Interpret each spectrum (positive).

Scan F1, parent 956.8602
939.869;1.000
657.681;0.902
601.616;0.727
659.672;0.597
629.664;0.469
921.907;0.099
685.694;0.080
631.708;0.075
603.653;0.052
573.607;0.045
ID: Ion formula probably C61H114NO6+. Elutes at 28.9 min.

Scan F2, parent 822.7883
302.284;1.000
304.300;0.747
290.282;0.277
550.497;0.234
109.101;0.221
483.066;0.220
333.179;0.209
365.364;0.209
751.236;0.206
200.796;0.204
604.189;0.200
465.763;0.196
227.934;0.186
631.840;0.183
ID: Ion formula probably C52H104NO5+. Elutes at 29.0 min.

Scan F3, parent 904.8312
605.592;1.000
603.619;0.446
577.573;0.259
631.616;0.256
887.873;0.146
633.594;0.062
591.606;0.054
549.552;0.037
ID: The ion is C57H110NO6+. This scan alone may not settle the call. Elutes at 29.0 min.

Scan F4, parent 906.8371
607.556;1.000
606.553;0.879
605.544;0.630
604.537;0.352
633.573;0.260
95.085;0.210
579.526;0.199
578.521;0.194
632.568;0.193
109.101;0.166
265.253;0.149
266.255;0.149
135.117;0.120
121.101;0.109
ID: Ion formula probably C57H110NO6+. What was isolated is the M+2 isotope of that ion. Elutes at 29.0 min.

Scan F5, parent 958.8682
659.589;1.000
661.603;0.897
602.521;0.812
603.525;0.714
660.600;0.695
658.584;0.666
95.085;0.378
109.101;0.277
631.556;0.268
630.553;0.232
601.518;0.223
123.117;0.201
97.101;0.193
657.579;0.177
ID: Ion formula probably C61H114NO6+. What was isolated is the M+2 isotope of that ion. Elutes at 29.0 min.

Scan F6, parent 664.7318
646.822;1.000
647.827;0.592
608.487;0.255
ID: Likely inorganic or metal-containing ion. Elutes at 29.0 min.

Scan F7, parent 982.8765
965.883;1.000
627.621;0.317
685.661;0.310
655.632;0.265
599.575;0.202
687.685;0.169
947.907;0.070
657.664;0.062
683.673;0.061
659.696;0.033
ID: Ion formula probably C63H116NO6+. Elutes at 29.0 min.

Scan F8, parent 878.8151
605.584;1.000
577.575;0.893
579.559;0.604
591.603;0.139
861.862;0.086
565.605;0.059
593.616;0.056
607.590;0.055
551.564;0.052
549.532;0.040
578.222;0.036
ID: Ion formula probably C55H108NO6+. Likely class: Glycerolipids. Elutes at 29.0 min.
Annotated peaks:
m/z 605.584 C40H77O3+

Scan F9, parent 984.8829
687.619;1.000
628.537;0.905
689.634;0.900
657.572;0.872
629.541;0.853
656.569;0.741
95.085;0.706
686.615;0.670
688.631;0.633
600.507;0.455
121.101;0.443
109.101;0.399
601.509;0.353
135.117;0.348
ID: Ion formula probably C63H116NO6+. What was isolated is the M+2 isotope of that ion. Elutes at 29.0 min.

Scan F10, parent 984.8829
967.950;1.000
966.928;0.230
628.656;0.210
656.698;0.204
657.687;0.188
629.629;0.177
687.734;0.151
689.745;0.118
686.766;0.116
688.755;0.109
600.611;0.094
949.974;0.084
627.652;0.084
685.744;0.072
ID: Ion formula probably C63H116NO6+. What was isolated is the M+2 isotope of that ion. Elutes at 29.0 min.

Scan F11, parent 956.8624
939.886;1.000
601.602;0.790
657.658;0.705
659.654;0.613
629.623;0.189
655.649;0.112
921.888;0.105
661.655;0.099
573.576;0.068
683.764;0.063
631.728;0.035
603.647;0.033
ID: Ion formula probably C61H114NO6+. Elutes at 29.1 min.

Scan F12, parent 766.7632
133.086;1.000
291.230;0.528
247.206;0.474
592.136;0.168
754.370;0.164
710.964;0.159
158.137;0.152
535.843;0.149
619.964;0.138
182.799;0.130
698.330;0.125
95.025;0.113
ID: Ion formula probably C49H100NO4+. Elutes at 29.1 min.
Annotated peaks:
m/z 247.206 C17H27O+
m/z 291.230 C19H31O2+

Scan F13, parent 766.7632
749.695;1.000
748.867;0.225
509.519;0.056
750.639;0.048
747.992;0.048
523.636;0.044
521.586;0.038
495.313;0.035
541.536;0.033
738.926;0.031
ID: Ion formula probably C49H100NO4+. This scan alone may not settle the call. Some main peaks are unassigned, so the spectrum may be mixed. Elutes at 29.1 min.

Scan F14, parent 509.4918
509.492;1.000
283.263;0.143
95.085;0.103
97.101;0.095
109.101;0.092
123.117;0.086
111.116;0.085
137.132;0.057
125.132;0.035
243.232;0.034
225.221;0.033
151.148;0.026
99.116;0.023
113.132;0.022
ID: Ion formula probably C33H65O3+. Elutes at 29.1 min.
Annotated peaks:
m/z 95.085 C7H11+
m/z 97.101 C7H13+
m/z 99.116 C7H15+
m/z 109.101 C8H13+
m/z 111.116 C8H15+
m/z 113.132 C8H17+
m/z 123.117 C9H15+
m/z 125.132 C9H17+
m/z 137.132 C10H17+
m/z 151.148 C11H19+
m/z 225.221 C15H29O+
m/z 243.232 C15H31O2+
m/z 283.263 C18H35O2+
m/z 509.492 C33H65O3+ precursor

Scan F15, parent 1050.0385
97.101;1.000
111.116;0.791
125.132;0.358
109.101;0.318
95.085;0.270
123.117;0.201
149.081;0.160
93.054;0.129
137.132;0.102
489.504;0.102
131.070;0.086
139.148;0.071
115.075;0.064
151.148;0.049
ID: Fragments with one fitting formula: 149.081 C6H13O4+, 139.148 C10H19+, 137.132 C10H17+, 131.070 C6H11O3+, 125.132 C9H17+, 123.117 C9H15+, 115.075 C6H11O2+, 111.116 C8H15+, 109.101 C8H13+, 97.101 C7H13+, 95.085 C7H11+, 93.054 C3H9O3+. Formula: undetermined. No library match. Elutes at 29.1 min.

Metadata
Source given for the study: soil microbial community
Acquired on: LTQ Orbitrap Velos Pro
This injection: treatment: rewetting with water to 19% gravimetric water; method: LC-MS/MS positive mode, reversed-phase lipidomics; time: 180 min after wet-up; material: arid grassland soil
Title: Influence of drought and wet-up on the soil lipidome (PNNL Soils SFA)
